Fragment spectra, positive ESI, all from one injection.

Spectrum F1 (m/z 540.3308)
355.3227 100 <C22H43O3+ loss of C3H8NO6P>, 540.3274 40 <C25H51NO9P+ (precursor)>, 106.0505 25 <C3H8NO3+>, 356.3251 24, 88.0400 23 <C3H6NO2+>, 522.3154 23, 435.2862 16, 538.3918 13, 368.3230 12, 173.0209 10 <C3H10O6P+>, 155.0104 9 <C3H8O5P+>, 184.0744 6 <C5H15NO4P+>, 436.2933 5, 523.3203 5
Identity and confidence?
Probably LPS 19:0, C25H50NO9P, as [M+H]+. Confidence 0.84. Observed at 563 s.

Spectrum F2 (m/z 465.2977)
339.2904 100 <C21H39O3+ loss of C2H7O4P>, 183.0419 65 <C5H12O5P+>, 447.2891 35 <C23H44O6P+ loss of H2O>, 340.2983 15, 127.0144 14, 223.0672 12, 155.0085 12, 297.0842 12, 300.0604 11, 225.0433 10, 371.1066 9, 341.3114 9, 169.0322 9, 254.2481 8
Best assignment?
Tentative composition C23H46O7P+. Confidence 0.57. Observed at 588 s.
Structure candidates for C23H45O7P [M+H]+, most likely first: 0.30 CCCCCCCCC=CCCCCCCCC(=O)OCC(O)COP(=O)(O)OCC; 0.09 CCCCCCCCC=CCCCCCCCC(=O)OCC(O)COP(=O)(OC)OC; 0.61 none of these

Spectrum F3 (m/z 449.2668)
337.2740 100 <C21H37O3+ loss of CH5O4P>, 169.0261 98 <C4H10O5P+>, 431.2559 35 <C22H40O6P+ loss of H2O>, 280.2988 27, 113.0003 23 <CH6O4P+>, 338.2795 17, 263.2371 11 <C18H31O+ loss of C4H11O6P>, 187.0379 11 <C4H12O6P+>, 245.2256 7, 298.3125 7, 170.0302 6, 155.0105 5 <C3H8O5P+>, 432.2564 5, 83.0868 4
What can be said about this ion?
[M+H]+ of C22H41O7P; a weak lead is CCCCCC=CCC=CCCCCCCCC(=O)OCC(O)COP(=O)(O)OC or something close to it. Likely class: Glycerophospholipids. Confidence 0.52. Observed at 527 s.
Structure candidates for C22H41O7P [M+H]+, most likely first: 0.38 CCCCCC=CCC=CCCCCCCCC(=O)OCC(O)COP(=O)(O)OC; 0.05 CCCCCC=CCC=CCCCCCCCC(=O)OC(CO)COP(=O)(O)OC (in silico); 0.57 none of these

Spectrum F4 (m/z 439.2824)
313.2738 100 <C19H37O3+ loss of C2H7O4P>, 183.0426 79 <C5H12O5P+>, 421.2762 37, 155.0112 26 <C3H8O5P+>, 98.9843 11 <H4O4P+>, 337.2050 10, 314.2758 10, 127.0172 6, 393.2325 6, 184.0450 4, 239.2347 4, 109.1010 4, 422.2782 4, 123.0512 3
Identity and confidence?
[M+H]+ of C21H43O7P; a weak lead is CCCCCCCCCCCCCCCC(=O)OCC(O)COP(=O)(O)OCC or something close to it. Confidence 0.52. Observed at 570 s.
Structure candidates for C21H43O7P [M+H]+, most likely first: 0.41 CCCCCCCCCCCCCCCC(=O)OCC(O)COP(=O)(O)OCC; 0.09 CCCCCCCCCCCCCCCC(=O)OCC(O)COP(=O)(OC)OC; 0.50 none of these

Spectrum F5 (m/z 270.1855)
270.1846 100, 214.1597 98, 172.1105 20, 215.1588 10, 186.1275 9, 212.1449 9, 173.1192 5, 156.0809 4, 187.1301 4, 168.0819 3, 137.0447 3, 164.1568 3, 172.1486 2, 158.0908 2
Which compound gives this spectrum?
Candidate ion formulas, none certain: C18H24NO+ 0.82. If right, neutral C18H23NO, [M+H]+. If C18H24NO+: fragment formulas: 214.1597 C15H20N+, 212.1449 C15H18N+, 186.1275 C13H16N+. Observed at 532 s.

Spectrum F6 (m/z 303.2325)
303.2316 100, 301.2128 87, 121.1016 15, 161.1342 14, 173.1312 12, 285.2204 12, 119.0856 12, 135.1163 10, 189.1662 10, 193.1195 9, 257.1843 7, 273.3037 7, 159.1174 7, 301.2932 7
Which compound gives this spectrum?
Composition C20H31O2+; not identified further. Observed at 581 s.

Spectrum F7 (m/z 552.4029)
184.0743 100 <C5H15NO4P+>, 552.4059 55 <C28H59NO7P+ (precursor)>, 369.3368 14 <C23H45O3+ loss of C5H14NO4P>, 549.4714 8, 534.3876 6, 550.4698 5, 133.9696 4, 527.9815 3, 449.3227 3, 550.3921 3, 119.0836 3, 186.0821 3, 370.3414 3, 549.3530 3
What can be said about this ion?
A weak lead: LPC 20:0 or its isomer PC O-20:0, C28H58NO7P, [M+H]+. Confidence 0.59. Observed at 585 s.

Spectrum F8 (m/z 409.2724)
169.0268 100 <C4H10O5P+>, 113.0006 20 <CH6O4P+>, 409.2698 17 <C20H42O6P+ (precursor)>, 297.2782 9, 221.2248 4, 83.0857 4 <C6H11+>, 125.1332 3, 97.1001 3, 239.2350 3, 109.1018 3, 298.2831 2, 170.0288 2, 171.0307 2
Best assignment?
Tentative composition C20H42O6P+. Confidence 0.58. Observed at 584 s.
Structure candidates for C20H41O6P [M+H]+, most likely first: 0.16 CCCCCCCCCCCCCCCC1OCC(COP(=O)(O)OC)O1 (in silico); 0.84 none of these

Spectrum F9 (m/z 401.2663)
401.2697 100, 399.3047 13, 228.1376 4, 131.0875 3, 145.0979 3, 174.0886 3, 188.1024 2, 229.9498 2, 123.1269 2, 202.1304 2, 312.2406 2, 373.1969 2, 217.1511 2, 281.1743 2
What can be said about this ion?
Tentative composition C23H38NaO4+. Observed at 572 s.

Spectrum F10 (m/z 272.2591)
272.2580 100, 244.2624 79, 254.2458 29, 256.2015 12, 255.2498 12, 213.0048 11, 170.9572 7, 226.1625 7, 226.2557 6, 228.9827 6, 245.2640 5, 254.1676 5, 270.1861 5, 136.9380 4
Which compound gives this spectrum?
Tentative composition C16H34NO2+. Observed at 528 s.

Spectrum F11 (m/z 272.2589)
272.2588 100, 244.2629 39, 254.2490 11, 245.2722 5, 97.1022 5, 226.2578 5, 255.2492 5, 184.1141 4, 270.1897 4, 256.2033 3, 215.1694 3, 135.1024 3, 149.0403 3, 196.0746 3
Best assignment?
Composition C16H34NO2+; not identified further. Observed at 526 s.

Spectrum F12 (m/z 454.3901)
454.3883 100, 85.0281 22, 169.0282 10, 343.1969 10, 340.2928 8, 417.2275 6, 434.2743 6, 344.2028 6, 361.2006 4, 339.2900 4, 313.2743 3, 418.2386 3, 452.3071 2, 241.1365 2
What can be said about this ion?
Tentative composition C27H52NO4+. Observed at 574 s.

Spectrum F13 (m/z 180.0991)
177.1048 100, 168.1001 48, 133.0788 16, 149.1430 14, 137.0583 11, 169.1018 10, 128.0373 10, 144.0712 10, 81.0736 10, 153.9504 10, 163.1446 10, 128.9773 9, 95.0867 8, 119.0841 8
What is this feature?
Not annotated. Observed at 580 s.

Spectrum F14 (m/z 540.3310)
355.3206 100 <C22H43O3+ loss of C3H8NO6P>, 540.3283 48 <C25H51NO9P+ (precursor)>, 538.3845 27, 435.2877 26 <C22H44O6P+ loss of C3H7NO3>, 184.0770 25 <C12H10NO+>, 507.5031 20, 88.0402 19 <C3H6NO2+>, 522.3317 15, 106.0509 14 <C3H8NO3+>, 356.3295 14, 98.9849 12 <H4O4P+>, 281.2878 9, 500.0074 7, 355.2667 6
Identity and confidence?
Probably LPS 19:0, C25H50NO9P, as [M+H]+. Confidence 0.76. Observed at 562 s.

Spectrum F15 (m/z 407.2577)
169.0259 100 <C4H10O5P+>, 113.0007 23 <CH6O4P+>, 407.2539 17 <C20H40O6P+ (precursor)>, 170.0344 4, 326.1369 4, 171.0279 4, 184.0767 3, 175.1424 3, 169.2206 3, 154.9445 3, 239.2393 3, 267.2807 3, 291.1724 2, 341.2500 2
Identity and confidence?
Likely formula C20H39O6P ([M+H]+, ion C20H40O6P+). A better scan would help confirm this. Confidence 0.73. Observed at 549 s.
Structure candidates, most likely first: 0.11 CCCCCCCCCCCCCCCC(=O)OCC1COP(=O)(OC)O1 as [M+H]+ (in silico); 0.06 CCCCCCCCCCCCCCCC(=O)OCC(O)COP(=O)(O)OC as [M+H-H2O]+; 0.83 none of these

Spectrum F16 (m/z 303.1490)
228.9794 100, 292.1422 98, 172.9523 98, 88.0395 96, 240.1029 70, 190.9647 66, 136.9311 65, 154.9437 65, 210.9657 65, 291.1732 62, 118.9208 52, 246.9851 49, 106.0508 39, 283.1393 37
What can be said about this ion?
By mass alone: 106.0508 C3H8NO3+, 88.0395 C3H6NO2+. Observed at 533 s.

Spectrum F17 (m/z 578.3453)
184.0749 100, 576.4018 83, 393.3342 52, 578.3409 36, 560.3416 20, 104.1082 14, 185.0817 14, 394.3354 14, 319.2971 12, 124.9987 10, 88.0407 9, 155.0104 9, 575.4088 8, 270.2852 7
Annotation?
A weak lead: LPS 22:2, C28H52NO9P, [M+H]+. Observed at 564 s.

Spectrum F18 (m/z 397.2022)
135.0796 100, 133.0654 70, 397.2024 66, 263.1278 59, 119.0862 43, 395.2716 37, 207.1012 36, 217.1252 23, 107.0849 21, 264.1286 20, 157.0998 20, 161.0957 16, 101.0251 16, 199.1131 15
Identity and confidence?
Tentative composition C24H29O5+. A better scan would help confirm this. Observed at 530 s.

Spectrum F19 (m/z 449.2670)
169.0265 100 <C4H10O5P+>, 337.2745 99 <C21H37O3+ loss of CH5O4P>, 431.2547 39, 112.9995 18 <CH6O4P+>, 338.2771 17, 263.2364 16, 187.0375 13 <C4H12O6P+>, 432.2629 9, 170.0306 5, 95.0858 5 <C7H11+>, 245.2267 5 <C18H29+>, 280.2996 4, 339.2840 3, 121.1009 3
What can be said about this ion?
[M+H]+ of C22H41O7P; a weak lead is CCCCCC=CCC=CCCCCCCCC(=O)OCC(O)COP(=O)(O)OC or something close to it. Confidence 0.52. Observed at 529 s.
Structure candidates for C22H41O7P [M+H]+, most likely first: 0.36 CCCCCC=CCC=CCCCCCCCC(=O)OCC(O)COP(=O)(O)OC; 0.04 CCCCCC=CCC=CCCCCCCCC(=O)OC(CO)COP(=O)(O)OC (in silico); 0.60 none of these

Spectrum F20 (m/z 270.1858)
270.1866 100 <C18H24NO+ (precursor)>, 242.1901 54 <C17H24N+ loss of CO>, 184.1127 35 <C13H14N+ loss of C5H10O>, 244.2632 20, 200.1435 14 <C14H18N+ loss of C4H6O>, 172.1134 13 <C12H14N+ loss of C6H10O>, 213.1503 8, 243.1938 8, 254.2474 8, 214.1601 7 <C15H20N+ loss of C3H4O>, 198.1294 5 <C14H16N+ loss of C4H8O>, 186.1281 5 <C13H16N+ loss of C5H8O>, 183.0998 4, 170.0951 4
Best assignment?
Likely formula C18H23NO ([M+H]+, ion C18H24NO+). A better scan would help confirm this. Confidence 0.71. Observed at 524 s.

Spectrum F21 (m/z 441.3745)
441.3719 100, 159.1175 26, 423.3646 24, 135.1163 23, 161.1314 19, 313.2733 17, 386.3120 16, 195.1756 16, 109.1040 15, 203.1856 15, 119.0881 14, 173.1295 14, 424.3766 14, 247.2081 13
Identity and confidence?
Composition C30H49O2+; not identified further. Observed at 549 s.

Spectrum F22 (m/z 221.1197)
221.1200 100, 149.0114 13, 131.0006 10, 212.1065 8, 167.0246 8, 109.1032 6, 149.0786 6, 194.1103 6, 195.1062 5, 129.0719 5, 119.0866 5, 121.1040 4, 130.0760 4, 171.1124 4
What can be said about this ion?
Mass differences fit HCN to 194.1103. By mass alone: 119.0866 C9H11+. Observed at 569 s.

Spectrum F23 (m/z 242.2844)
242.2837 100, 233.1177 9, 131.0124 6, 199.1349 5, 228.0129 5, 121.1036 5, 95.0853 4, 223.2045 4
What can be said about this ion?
Tentative composition C16H36N+. Observed at 591 s.

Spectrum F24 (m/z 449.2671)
337.2740 100 <C21H37O3+ loss of CH5O4P>, 169.0263 92 <C4H10O5P+>, 431.2559 27 <C22H40O6P+ loss of H2O>, 280.2994 25, 113.0000 20 <CH6O4P+>, 338.2812 18, 263.2362 10, 187.0360 10, 245.2278 7 <C18H29+>, 298.3138 7, 432.2664 6, 281.3000 5, 95.0849 4 <C7H11+>, 81.0703 4 <C6H9+>
Annotation?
[M+H]+ of C22H41O7P; a weak lead is CCCCCC=CCC=CCCCCCCCC(=O)OCC(O)COP(=O)(O)OC or something close to it. Likely class: Glycerophospholipids. Confidence 0.52. Observed at 526 s.
Structure candidates for C22H41O7P [M+H]+, most likely first: 0.36 CCCCCC=CCC=CCCCCCCCC(=O)OCC(O)COP(=O)(O)OC; 0.04 CCCCCC=CCC=CCCCCCCCC(=O)OC(CO)COP(=O)(O)OC (in silico); 0.60 none of these

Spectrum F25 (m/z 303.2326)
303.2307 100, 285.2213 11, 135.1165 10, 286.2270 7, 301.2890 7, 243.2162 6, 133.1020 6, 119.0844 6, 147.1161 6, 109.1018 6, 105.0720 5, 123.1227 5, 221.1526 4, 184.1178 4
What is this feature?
By mass alone: 133.1020 C10H13+, 109.1018 C8H13+. Observed at 577 s.

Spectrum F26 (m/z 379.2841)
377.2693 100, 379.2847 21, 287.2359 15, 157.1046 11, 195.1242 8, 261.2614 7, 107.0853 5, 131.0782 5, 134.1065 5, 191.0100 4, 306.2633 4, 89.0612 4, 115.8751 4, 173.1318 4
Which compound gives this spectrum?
Tentative composition C23H39O4+. Observed at 570 s.

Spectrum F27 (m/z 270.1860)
270.1849 100 <C18H24NO+ (precursor)>, 214.1597 71 <C15H20N+ loss of C3H4O>, 215.1652 13, 212.1443 12 <C15H18N+ loss of C3H6O>, 172.1146 9, 144.0812 7 <C10H10N+ loss of C8H14O>, 184.1110 5, 186.1267 5, 190.9657 4, 156.0804 3, 241.2004 3, 173.1147 2, 172.9552 2, 145.0762 2
What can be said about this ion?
Likely formula C18H23NO ([M+H]+, ion C18H24NO+). A better scan would help confirm this. Confidence 0.90. Observed at 534 s.

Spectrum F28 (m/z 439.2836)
313.2739 100 <C19H37O3+ loss of C2H7O4P>, 183.0420 72 <C5H12O5P+>, 421.2751 41, 155.0117 31 <C3H8O5P+>, 314.2803 17, 127.0199 14, 201.0534 11 <C5H14O6P+>, 98.9864 7, 184.0733 5, 93.0702 4 <C7H9+>, 89.0614 4, 109.1010 4 <C8H13+>, 296.1520 3, 184.0406 3
Which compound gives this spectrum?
[M+H]+ of C21H43O7P; a weak lead is CCCCCCCCCCCCCCCC(=O)OCC(O)COP(=O)(O)OCC or something close to it. Likely class: Glycerophospholipids. Confidence 0.52. Observed at 574 s.
Structure candidates for C21H43O7P [M+H]+, most likely first: 0.41 CCCCCCCCCCCCCCCC(=O)OCC(O)COP(=O)(O)OCC; 0.09 CCCCCCCCCCCCCCCC(=O)OCC(O)COP(=O)(OC)OC; 0.50 none of these

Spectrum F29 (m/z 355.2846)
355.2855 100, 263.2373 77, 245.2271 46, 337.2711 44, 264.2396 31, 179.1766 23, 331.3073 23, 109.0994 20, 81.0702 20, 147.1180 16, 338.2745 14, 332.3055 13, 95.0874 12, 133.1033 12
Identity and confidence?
Composition C21H39O4+; not identified further. Observed at 569 s.

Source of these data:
Sample origin: Mus musculus
Instrument: Bruker impact HD (Q-TOF)
Preparation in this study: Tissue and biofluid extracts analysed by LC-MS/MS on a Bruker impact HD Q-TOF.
Time: embryonic day 17.5
Treatment: saline (vehicle control)
Material: colon
Data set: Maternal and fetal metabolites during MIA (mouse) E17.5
Keywords: Microbiome, pregnancy, fetomaternal
